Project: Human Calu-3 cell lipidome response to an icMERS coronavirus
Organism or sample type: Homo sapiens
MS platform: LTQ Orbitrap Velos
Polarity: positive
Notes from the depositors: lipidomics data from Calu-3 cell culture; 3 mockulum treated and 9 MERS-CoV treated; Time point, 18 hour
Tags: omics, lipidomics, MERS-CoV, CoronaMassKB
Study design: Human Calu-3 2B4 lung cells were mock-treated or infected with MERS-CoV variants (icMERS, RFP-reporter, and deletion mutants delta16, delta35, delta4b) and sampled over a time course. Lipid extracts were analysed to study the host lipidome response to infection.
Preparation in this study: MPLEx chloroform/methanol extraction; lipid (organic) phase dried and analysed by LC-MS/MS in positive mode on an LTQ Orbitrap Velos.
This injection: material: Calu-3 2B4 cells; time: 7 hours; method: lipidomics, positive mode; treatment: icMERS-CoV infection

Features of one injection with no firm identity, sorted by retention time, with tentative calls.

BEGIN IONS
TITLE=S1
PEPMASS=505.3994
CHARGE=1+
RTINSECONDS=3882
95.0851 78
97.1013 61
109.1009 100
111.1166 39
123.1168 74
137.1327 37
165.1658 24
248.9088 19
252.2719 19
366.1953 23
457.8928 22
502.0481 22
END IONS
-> Best ion formula, uncertain: C30H53N2O4+. A better scan would help confirm this. Estimated probability 0.80.
Assigned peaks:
  137.1327 = C10H17+
  123.1168 = C9H15+
  111.1166 = C8H15+
  109.1009 = C8H13+
  97.1013 = C7H13+
  95.0851 = C7H11+

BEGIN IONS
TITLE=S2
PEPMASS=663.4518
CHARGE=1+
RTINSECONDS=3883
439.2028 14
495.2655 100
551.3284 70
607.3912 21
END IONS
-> [M+H]+ of C42H63O4P; probably Tris(2,4-di-tert-butylphenyl)phosphate, CC(C)(C)c1ccc(OP(=O)(Oc2ccc(C(C)(C)C)cc2C(C)(C)C)Oc2ccc(C(C)(C)C)cc2C(C)(C)C)c(C(C)(C)C)c1 or a near isomer. Class: Organic phosphoric acids and derivatives. Estimated probability 0.75.
Assigned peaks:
  607.3912 = C38H56O4P+ (loss of C4H8)
  551.3284 = C34H48O4P+
  495.2655 = C30H40O4P+
  439.2028 = C26H32O4P+
Structure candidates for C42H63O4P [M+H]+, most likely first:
  Tris(2,4-di-tert-butylphenyl)phosphate, CC(C)(C)c1ccc(OP(=O)(Oc2ccc(C(C)(C)C)cc2C(C)(C)C)Oc2ccc(C(C)(C)C)cc2C(C)(C)C)c(C(C)(C)C)c1 (0.40)
  tris(3,5-ditert-butylphenyl) phosphate, CC(C)(C)c1cc(OP(=O)(Oc2cc(C(C)(C)C)cc(C(C)(C)C)c2)Oc2cc(C(C)(C)C)cc(C(C)(C)C)c2)cc(C(C)(C)C)c1 (0.04)
  other (0.56)

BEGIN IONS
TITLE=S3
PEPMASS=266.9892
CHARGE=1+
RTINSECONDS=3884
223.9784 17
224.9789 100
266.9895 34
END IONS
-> Reads as inorganic or metal-containing ion. Estimated probability 0.80.

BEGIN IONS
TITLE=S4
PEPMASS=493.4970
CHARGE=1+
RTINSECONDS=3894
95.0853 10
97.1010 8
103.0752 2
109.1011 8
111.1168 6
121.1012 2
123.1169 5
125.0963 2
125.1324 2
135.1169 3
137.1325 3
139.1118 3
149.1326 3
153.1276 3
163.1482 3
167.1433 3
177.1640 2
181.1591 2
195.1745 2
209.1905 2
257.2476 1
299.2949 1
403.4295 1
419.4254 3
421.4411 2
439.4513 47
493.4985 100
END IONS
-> Best ion formula, uncertain: C33H65O2+. A better scan would help confirm this. Estimated probability 0.71.
Assigned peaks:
  493.4985 = precursor
  439.4513 = C29H59O2+ (loss of C4H6)
  421.4411 = C29H57O+ (loss of C4H8O)
  419.4254 = C29H55O+ (loss of C4H10O)
  181.1591 = C12H21O+
  177.1640 = C13H21+
  167.1433 = C11H19O+
  163.1482 = C12H19+
  153.1276 = C10H17O+
  149.1326 = C11H17+
  139.1118 = C9H15O+
  137.1325 = C10H17+
  135.1169 = C10H15+
  125.1324 = C9H17+
  125.0963 = C8H13O+
  123.1169 = C9H15+
  121.1012 = C9H13+
  111.1168 = C8H15+
  109.1011 = C8H13+
  103.0752 = C5H11O2+
  97.1010 = C7H13+
  95.0853 = C7H11+

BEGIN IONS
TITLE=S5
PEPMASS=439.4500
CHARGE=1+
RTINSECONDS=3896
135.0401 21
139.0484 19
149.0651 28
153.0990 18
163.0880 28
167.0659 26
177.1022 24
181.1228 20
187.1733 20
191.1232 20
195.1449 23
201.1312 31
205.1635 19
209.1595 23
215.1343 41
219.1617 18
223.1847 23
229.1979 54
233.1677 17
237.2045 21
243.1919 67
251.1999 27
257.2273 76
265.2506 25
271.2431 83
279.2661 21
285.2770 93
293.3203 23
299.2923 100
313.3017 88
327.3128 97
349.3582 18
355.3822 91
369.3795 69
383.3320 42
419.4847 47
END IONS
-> Best ion formula, uncertain: C29H59O2+. A better scan would help confirm this. Much of the strong signal is not assigned to this ion.

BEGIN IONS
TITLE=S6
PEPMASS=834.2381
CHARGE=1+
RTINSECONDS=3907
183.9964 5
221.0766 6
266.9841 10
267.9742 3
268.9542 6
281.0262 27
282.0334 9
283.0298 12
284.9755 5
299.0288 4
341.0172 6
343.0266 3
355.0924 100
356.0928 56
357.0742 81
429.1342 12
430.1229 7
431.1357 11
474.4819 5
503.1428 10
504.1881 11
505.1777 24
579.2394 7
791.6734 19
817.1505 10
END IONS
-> Reads as siloxane background ion. A better scan would help confirm this. Estimated probability 0.93.

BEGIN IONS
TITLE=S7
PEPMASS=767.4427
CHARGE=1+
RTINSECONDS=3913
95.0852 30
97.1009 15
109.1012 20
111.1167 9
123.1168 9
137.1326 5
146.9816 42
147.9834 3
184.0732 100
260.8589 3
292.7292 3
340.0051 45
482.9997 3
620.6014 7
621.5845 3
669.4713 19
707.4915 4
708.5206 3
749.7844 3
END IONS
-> Fragments with one fitting formula: 137.1326 C10H17+, 123.1168 C9H15+, 111.1167 C8H15+, 109.1012 C8H13+, 97.1009 C7H13+, 95.0852 C7H11+.

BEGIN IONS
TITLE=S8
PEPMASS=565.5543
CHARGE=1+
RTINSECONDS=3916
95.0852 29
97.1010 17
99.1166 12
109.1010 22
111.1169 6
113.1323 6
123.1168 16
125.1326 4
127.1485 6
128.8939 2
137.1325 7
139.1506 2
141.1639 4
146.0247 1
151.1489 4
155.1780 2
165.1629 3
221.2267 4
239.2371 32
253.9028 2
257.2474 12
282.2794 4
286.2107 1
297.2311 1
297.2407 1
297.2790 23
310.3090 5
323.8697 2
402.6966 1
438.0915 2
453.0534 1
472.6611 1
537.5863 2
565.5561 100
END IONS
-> Best ion formula, uncertain: C37H73O3+. This ion alone may not settle the call. Estimated probability 0.63.
Assigned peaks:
  565.5561 = precursor
  297.2790 = C19H37O2+
  257.2474 = C16H33O2+
  239.2371 = C16H31O+
  221.2267 = C16H29+
  165.1629 = C12H21+
  151.1489 = C11H19+
  141.1639 = C10H21+
  137.1325 = C10H17+
  127.1485 = C9H19+
  125.1326 = C9H17+
  123.1168 = C9H15+
  113.1323 = C8H17+
  111.1169 = C8H15+
  109.1010 = C8H13+
  99.1166 = C7H15+
  97.1010 = C7H13+
  95.0852 = C7H11+

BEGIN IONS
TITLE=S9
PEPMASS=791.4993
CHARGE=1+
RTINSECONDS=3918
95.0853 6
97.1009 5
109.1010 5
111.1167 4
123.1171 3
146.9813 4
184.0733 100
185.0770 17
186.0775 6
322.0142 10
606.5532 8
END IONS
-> Fragments with one fitting formula: 109.1010 C8H13+, 95.0853 C7H11+.

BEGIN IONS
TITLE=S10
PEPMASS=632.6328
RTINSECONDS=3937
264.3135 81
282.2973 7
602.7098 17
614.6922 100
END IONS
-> Ion formula C42H82NO2+; adduct and structure open. A better scan would help confirm this. Much of the strong signal is not assigned to this ion.

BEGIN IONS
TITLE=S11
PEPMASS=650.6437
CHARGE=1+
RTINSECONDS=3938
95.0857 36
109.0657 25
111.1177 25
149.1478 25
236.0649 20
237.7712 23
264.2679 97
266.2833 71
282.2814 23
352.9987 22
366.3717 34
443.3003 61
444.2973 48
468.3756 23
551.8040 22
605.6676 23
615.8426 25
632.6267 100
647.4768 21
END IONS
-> Ion formula C42H84NO3+; adduct and structure open.

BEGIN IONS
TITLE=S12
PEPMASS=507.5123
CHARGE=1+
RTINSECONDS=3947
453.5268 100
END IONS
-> Best ion formula, uncertain: C34H67O2+. A better scan would help confirm this. Much of the strong signal is not assigned to this ion.

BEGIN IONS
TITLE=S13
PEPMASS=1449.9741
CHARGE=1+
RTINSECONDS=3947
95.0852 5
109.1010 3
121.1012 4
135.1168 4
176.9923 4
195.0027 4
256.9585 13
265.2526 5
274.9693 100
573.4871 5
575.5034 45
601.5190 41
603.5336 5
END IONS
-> Best ion formula, uncertain: C79H144NaO17P2+. Estimated probability 0.64.
Assigned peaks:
  274.9693 = C3H10NaO9P2+
  265.2526 = C18H33O+
  256.9585 = C3H8NaO8P2+
  176.9923 = C3H7NaO5P+
  95.0852 = C7H11+

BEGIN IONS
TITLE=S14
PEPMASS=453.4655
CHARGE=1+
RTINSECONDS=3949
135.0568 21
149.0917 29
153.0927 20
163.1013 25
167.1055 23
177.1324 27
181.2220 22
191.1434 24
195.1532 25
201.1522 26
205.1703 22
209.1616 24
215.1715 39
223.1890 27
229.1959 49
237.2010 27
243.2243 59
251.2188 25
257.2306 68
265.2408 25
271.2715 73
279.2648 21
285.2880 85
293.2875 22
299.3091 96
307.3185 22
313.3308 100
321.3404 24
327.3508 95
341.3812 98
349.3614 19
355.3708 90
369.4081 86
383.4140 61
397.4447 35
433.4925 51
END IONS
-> Best ion formula, uncertain: C30H61O2+. Much of the strong signal is not assigned to this ion.

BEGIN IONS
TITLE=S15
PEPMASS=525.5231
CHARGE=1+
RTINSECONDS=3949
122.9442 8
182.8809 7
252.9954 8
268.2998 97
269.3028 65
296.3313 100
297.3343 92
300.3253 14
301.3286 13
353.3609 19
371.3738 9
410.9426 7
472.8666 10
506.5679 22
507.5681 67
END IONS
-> Best ion formula, uncertain: C34H69O3+. This ion alone may not settle the call.

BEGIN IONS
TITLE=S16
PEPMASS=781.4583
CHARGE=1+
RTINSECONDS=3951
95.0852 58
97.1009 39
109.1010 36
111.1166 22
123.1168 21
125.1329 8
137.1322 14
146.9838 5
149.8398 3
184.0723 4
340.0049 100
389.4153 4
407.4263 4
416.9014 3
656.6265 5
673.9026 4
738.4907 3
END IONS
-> Fragments with one fitting formula: 137.1322 C10H17+, 125.1329 C9H17+, 123.1168 C9H15+, 111.1166 C8H15+, 109.1010 C8H13+, 97.1009 C7H13+, 95.0852 C7H11+.
